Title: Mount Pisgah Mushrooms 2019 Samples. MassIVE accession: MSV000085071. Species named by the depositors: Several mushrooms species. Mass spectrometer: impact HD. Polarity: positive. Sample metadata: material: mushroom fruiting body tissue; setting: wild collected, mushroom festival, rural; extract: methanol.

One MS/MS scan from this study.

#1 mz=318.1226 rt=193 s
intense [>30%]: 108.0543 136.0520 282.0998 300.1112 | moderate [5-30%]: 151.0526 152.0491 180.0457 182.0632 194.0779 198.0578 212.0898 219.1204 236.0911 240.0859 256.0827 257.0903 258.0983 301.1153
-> Mass differences fit H2O to 300.1112, 2 H2O to 282.0998.
